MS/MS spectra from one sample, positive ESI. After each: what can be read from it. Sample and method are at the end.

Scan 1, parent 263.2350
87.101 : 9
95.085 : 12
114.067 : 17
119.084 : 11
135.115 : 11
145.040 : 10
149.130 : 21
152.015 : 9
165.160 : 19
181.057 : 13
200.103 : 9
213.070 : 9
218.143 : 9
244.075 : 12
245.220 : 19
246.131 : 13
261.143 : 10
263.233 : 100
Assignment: Best ion formula, uncertain: C18H31O+. tR 0.8 min.

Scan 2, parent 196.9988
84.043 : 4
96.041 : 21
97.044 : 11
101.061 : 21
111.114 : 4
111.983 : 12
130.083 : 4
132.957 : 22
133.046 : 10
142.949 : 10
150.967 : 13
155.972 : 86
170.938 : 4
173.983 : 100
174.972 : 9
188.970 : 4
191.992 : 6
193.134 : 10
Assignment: Likely inorganic or metal-containing ion. Estimated probability 0.80. tR 0.8 min.

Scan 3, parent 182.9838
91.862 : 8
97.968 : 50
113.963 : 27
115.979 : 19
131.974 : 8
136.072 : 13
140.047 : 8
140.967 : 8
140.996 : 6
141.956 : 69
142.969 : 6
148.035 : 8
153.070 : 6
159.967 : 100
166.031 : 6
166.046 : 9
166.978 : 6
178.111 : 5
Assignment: Likely inorganic or metal-containing ion. Estimated probability 0.80. tR 0.8 min.

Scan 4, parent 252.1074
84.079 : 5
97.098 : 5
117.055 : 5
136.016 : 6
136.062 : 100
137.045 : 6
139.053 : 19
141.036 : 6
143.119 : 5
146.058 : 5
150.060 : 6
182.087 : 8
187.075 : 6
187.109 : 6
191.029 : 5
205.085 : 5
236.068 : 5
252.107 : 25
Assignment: Best ion formula, uncertain: C10H14N5O3+. Estimated probability 0.68. tR 0.8 min.
Candidates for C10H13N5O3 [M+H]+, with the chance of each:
0.26 cordycepin, Nc1ncnc2c1ncn2C1OC(CO)CC1O
0.74 something else
Assigned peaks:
252.107 = C10H14N5O3+ precursor
137.045 = C5H5N4O+ loss of C5H9NO2
136.062 = C5H6N5+ loss of C5H8O3
117.055 = C5H9O3+ loss of C5H5N5
84.079 = C5H10N+ loss of C5H4N4O3

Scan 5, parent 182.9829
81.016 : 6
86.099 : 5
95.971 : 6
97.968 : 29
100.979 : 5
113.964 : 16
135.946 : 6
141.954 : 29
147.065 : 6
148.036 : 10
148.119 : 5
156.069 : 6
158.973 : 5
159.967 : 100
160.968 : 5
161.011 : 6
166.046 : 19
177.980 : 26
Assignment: Likely inorganic or metal-containing ion. Estimated probability 0.80. tR 0.8 min.

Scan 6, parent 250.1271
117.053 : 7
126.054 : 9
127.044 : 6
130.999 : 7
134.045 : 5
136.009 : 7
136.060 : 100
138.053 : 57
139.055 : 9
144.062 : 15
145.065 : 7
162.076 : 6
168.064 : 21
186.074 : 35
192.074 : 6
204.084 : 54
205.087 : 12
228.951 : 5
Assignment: [M+H]+ of C10H19NO6; best candidate, uncertain: CCOC1OC(CO)C(O)C(O)C1NC(C)=O. Likely class: Organooxygen compounds. Estimated probability 0.61. tR 0.8 min.
Candidates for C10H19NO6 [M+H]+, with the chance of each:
0.61 CCOC1OC(CO)C(O)C(O)C1NC(C)=O
0.04 COC1OC(CO)C(O)C(OC)C1NC(C)=O
0.35 something else
Assigned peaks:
204.084 = C8H14NO5+ loss of C2H6O
186.074 = C8H12NO4+ loss of C2H8O2
168.064 = C8H10NO3+ loss of C2H10O3
162.076 = C6H12NO4+ loss of C4H8O2
138.053 = C7H8NO2+ loss of C3H12O4
136.060 = C4H10NO4+ loss of C6H10O2
126.054 = C6H8NO2+ loss of C4H12O4
117.053 = C5H9O3+ loss of C5H11NO3

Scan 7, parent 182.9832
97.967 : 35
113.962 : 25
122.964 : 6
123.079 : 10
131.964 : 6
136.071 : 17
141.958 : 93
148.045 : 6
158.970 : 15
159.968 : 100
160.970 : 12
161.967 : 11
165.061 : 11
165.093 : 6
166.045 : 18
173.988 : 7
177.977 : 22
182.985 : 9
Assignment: Likely inorganic or metal-containing ion. Estimated probability 0.80. tR 0.9 min.

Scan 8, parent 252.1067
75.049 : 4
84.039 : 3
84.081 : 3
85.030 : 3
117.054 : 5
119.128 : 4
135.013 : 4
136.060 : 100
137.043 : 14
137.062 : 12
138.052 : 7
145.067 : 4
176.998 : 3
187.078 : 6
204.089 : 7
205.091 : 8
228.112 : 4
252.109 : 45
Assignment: Ion C10H14N5O3+, likely [M+H]+ of C10H13N5O3; structure open. Estimated probability 0.86. tR 0.9 min.
Candidates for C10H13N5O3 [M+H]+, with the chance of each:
0.14 cordycepin, Nc1ncnc2c1ncn2C1OC(CO)CC1O
0.04 Oxetanocin A, Nc1ncnc2c1ncn2C1OC(CO)C1CO
0.03 Deoxyadenosine, Nc1ncnc2c1ncn2C1CC(O)C(CO)O1
0.79 something else
Assigned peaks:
252.109 = C10H14N5O3+ precursor
137.043 = C5H5N4O+ loss of C5H9NO2
136.060 = C5H6N5+ loss of C5H8O3
117.054 = C5H9O3+ loss of C5H5N5

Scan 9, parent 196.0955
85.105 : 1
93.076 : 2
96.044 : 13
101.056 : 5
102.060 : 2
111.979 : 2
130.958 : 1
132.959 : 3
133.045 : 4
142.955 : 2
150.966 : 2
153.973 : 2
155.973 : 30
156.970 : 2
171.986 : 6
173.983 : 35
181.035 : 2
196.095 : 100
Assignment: Best ion formula, uncertain: C10H14NO3+. A better scan would help confirm this. tR 0.9 min.

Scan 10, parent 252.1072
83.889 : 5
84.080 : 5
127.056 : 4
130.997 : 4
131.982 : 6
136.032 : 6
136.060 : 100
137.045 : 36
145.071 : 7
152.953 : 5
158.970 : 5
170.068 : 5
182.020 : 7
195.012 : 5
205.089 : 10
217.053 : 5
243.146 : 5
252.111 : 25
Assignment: Ion C10H14N5O3+, likely [M+H]+ of C10H13N5O3; structure open. Estimated probability 0.77. tR 0.9 min.
Candidates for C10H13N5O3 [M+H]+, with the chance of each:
0.26 cordycepin, Nc1ncnc2c1ncn2C1OC(CO)CC1O
0.03 5'-deoxyadenosine, CC1OC(n2cnc3c(N)ncnc32)C(O)C1O
0.71 something else
Assigned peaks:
145.071 = C4H9N4O2+ loss of C6H5NO
137.045 = C5H5N4O+ loss of C5H9NO2
136.060 = C5H6N5+ loss of C5H8O3
84.080 = C5H10N+ loss of C5H4N4O3

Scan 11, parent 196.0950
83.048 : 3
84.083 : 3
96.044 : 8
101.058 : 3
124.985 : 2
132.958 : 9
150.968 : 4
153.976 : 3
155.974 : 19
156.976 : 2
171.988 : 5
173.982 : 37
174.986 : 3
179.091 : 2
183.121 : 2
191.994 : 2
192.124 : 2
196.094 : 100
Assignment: Best ion formula, uncertain: C10H14NO3+. A better scan would help confirm this. tR 0.9 min.

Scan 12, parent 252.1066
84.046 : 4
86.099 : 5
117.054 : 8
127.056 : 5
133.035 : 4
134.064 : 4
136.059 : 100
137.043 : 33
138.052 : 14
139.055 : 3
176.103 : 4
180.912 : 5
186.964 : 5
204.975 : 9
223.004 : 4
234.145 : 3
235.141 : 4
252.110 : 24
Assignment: Ion C10H14N5O3+, likely [M+H]+ of C10H13N5O3; structure open. A better scan would help confirm this. Estimated probability 0.86. tR 0.9 min.
Candidates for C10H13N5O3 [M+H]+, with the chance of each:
0.11 cordycepin, Nc1ncnc2c1ncn2C1OC(CO)CC1O
0.06 Oxetanocin A, Nc1ncnc2c1ncn2C1OC(CO)C1CO
0.05 5'-deoxyadenosine, CC1OC(n2cnc3c(N)ncnc32)C(O)C1O
0.04 Deoxyadenosine, Nc1ncnc2c1ncn2C1CC(O)C(CO)O1
0.74 something else
Assigned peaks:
137.043 = C5H5N4O+ loss of C5H9NO2
136.059 = C5H6N5+ loss of C5H8O3
117.054 = C5H9O3+ loss of C5H5N5

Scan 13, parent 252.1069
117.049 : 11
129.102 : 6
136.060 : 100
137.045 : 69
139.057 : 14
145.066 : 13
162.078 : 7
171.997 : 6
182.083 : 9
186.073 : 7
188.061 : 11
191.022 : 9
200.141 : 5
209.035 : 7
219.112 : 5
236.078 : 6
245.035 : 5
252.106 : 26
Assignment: Ion C10H14N5O3+, likely [M+H]+ of C10H13N5O3; structure open. Likely class: Imidazopyrimidines. Estimated probability 0.86. tR 0.9 min.
Candidates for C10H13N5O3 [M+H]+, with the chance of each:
0.26 cordycepin, Nc1ncnc2c1ncn2C1OC(CO)CC1O
0.04 5'-deoxyadenosine, CC1OC(n2cnc3c(N)ncnc32)C(O)C1O
0.70 something else
Assigned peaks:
252.106 = C10H14N5O3+ precursor
236.078 = C9H10N5O3+ loss of CH4
137.045 = C5H5N4O+ loss of C5H9NO2
136.060 = C5H6N5+ loss of C5H8O3

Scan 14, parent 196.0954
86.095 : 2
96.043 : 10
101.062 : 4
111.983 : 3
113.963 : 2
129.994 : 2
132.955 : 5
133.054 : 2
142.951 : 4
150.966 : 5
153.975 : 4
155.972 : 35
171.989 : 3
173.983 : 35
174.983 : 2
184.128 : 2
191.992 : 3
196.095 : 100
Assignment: Best ion formula, uncertain: C10H14NO3+. A better scan would help confirm this. tR 0.9 min.

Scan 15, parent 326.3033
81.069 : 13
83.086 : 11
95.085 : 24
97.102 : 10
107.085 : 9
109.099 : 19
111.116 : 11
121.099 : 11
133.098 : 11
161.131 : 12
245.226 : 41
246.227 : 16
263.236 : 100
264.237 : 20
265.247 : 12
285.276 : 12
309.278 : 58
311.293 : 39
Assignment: Composition C20H40NO2+; not identified further. Estimated probability 0.95. tR 1.0 min.
Assigned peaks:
309.278 = C20H37O2+ loss of NH3
285.276 = C18H37O2+ loss of C2H3N
263.236 = C18H31O+ loss of C2H9NO
245.226 = C18H29+ loss of C2H11NO2
161.131 = C12H17+ loss of C8H23NO2
121.099 = C9H13+
111.116 = C8H15+
109.099 = C8H13+
107.085 = C8H11+
97.102 = C7H13+
95.085 = C7H11+
83.086 = C6H11+
81.069 = C6H9+

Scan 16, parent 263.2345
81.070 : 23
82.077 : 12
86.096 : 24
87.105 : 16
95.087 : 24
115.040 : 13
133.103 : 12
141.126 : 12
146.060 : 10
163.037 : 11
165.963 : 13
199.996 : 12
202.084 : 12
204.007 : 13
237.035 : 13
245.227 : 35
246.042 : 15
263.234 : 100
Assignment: Fragments with one fitting formula: 86.096 C5H12N+, 81.070 C6H9+. Commonly read as 86.096 (leucine or isoleucine immonium), though other structures fit. No confident formula. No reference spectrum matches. tR 1.0 min.

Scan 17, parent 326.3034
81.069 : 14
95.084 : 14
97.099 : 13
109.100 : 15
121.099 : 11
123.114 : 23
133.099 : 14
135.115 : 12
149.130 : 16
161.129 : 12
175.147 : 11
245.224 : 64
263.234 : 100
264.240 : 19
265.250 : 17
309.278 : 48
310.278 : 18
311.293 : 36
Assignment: Ion C20H40NO2+, likely [M+NH4]+ of C20H36O2; structure open. Likely class: Fatty Acyls. Estimated probability 0.75. tR 1.0 min.
Assigned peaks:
309.278 = C20H37O2+ loss of NH3
265.250 = C18H33O+ loss of C2H7NO
263.234 = C18H31O+ loss of C2H9NO
245.224 = C18H29+ loss of C2H11NO2
175.147 = C13H19+ loss of C7H21NO2
149.130 = C11H17+ loss of C9H23NO2
135.115 = C10H15+ loss of C10H25NO2
133.099 = C10H13+ loss of C10H27NO2
121.099 = C9H13+
109.100 = C8H13+
97.099 = C7H13+
95.084 = C7H11+
81.069 = C6H9+

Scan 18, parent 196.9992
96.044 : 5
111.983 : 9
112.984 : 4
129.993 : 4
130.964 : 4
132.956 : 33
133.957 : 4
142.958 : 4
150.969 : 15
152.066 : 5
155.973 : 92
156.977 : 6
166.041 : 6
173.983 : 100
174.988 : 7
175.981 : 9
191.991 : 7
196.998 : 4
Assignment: Likely inorganic or metal-containing ion. Estimated probability 0.80. tR 1.0 min.

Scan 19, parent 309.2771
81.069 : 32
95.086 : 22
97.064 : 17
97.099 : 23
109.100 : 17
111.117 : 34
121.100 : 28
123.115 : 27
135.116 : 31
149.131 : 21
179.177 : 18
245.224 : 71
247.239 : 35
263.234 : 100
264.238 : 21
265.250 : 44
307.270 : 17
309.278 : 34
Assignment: Composition C20H37O2+; not identified further. Likely class: Fatty Acyls. A better scan would help confirm this. Estimated probability 0.97. tR 1.0 min.
Assigned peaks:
309.278 = C20H37O2+ precursor
265.250 = C18H33O+ loss of C2H4O
263.234 = C18H31O+ loss of C2H6O
247.239 = C18H31+ loss of C2H6O2
245.224 = C18H29+ loss of C2H8O2
179.177 = C13H23+ loss of C7H14O2
149.131 = C11H17+ loss of C9H20O2
135.116 = C10H15+ loss of C10H22O2
123.115 = C9H15+ loss of C11H22O2
121.100 = C9H13+ loss of C11H24O2
111.117 = C8H15+ loss of C12H22O2
109.100 = C8H13+
97.099 = C7H13+
97.064 = C6H9O+
95.086 = C7H11+
81.069 = C6H9+

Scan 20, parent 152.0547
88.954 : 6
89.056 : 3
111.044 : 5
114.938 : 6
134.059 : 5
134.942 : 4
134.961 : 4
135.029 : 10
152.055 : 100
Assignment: Best ion formula, uncertain: C5H6N5O+. A better scan would help confirm this. tR 1.0 min.

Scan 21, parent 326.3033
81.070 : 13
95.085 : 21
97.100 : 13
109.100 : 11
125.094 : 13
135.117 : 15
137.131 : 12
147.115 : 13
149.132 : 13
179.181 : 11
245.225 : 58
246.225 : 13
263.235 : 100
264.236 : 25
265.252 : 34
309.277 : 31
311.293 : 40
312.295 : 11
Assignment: Composition C20H40NO2+; not identified further. Estimated probability 0.95. tR 1.0 min.
Assigned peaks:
309.277 = C20H37O2+ loss of NH3
265.252 = C18H33O+ loss of C2H7NO
263.235 = C18H31O+ loss of C2H9NO
245.225 = C18H29+ loss of C2H11NO2
149.132 = C11H17+ loss of C9H23NO2
147.115 = C11H15+ loss of C9H25NO2
137.131 = C10H17+ loss of C10H23NO2
135.117 = C10H15+ loss of C10H25NO2
125.094 = C8H13O+
109.100 = C8H13+
97.100 = C7H13+
95.085 = C7H11+
81.070 = C6H9+

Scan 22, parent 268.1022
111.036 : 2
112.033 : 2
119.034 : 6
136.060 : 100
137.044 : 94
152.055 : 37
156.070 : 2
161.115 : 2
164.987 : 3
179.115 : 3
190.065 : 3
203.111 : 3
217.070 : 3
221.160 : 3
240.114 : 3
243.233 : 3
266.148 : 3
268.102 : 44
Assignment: Likely Adenosine, Nc1ncnc2c1ncn2C1OC(CO)C(O)C1O (C10H13N5O4, [M+H]+). Likely class: Purine nucleosides. Estimated probability 0.84. tR 1.0 min.
Candidates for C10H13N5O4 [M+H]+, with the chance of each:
0.84 Adenosine, Nc1ncnc2c1ncn2C1OC(CO)C(O)C1O
0.16 something else
Assigned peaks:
268.102 = C10H14N5O4+ precursor
152.055 = C5H6N5O+ loss of C5H8O3
137.044 = C5H5N4O+ loss of C5H9NO3

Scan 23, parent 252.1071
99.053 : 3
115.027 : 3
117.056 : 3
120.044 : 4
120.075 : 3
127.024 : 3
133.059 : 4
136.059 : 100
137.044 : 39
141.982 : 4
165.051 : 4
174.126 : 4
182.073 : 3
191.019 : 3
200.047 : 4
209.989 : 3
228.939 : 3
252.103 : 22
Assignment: Ion C10H14N5O3+, likely [M+H]+ of C10H13N5O3; structure open. A better scan would help confirm this. Estimated probability 0.84. tR 1.0 min.
Candidates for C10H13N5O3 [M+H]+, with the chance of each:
0.09 cordycepin, Nc1ncnc2c1ncn2C1OC(CO)CC1O
0.04 Oxetanocin A, Nc1ncnc2c1ncn2C1OC(CO)C1CO
0.03 5'-deoxyadenosine, CC1OC(n2cnc3c(N)ncnc32)C(O)C1O
0.84 something else
Assigned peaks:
137.044 = C5H5N4O+ loss of C5H9NO2
136.059 = C5H6N5+ loss of C5H8O3

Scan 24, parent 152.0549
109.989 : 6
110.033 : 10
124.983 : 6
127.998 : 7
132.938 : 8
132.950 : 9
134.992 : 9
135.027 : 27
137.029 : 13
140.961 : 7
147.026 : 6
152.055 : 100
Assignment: Composition C5H6N5O+; not identified further. A better scan would help confirm this. tR 1.0 min.

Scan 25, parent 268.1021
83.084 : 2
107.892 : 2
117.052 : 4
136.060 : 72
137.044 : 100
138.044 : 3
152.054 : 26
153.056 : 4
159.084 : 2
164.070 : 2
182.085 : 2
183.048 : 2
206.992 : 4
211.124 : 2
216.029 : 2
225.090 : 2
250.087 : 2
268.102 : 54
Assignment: [M+H]+ of C10H13N5O4; best candidate, uncertain: Adenosine, Nc1ncnc2c1ncn2C1OC(CO)C(O)C1O. Likely class: Purine nucleosides. Estimated probability 0.62. tR 1.0 min.
Candidates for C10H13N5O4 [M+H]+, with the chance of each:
0.62 Adenosine, Nc1ncnc2c1ncn2C1OC(CO)C(O)C1O
0.03 2'-Deoxyguanosine, N=c1nc(O)c2ncn(C3CC(O)C(CO)O3)c2[nH]1
0.35 something else
Assigned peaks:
268.102 = C10H14N5O4+ precursor
152.054 = C5H6N5O+ loss of C5H8O3
137.044 = C5H5N4O+ loss of C5H9NO3
136.060 = C5H6N5+ loss of C5H8O4

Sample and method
Organism: Mus musculus
Instrument: maXis
Genotype: wild type
Treatment: normal chow diet
Time: 11 months
Method: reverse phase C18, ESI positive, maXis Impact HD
Extract: ethanol-water (9:1)
Material: feces
Antibiotics: none
Health: NASH,lean, adenomas
Strain: C57Bl/6
Dataset: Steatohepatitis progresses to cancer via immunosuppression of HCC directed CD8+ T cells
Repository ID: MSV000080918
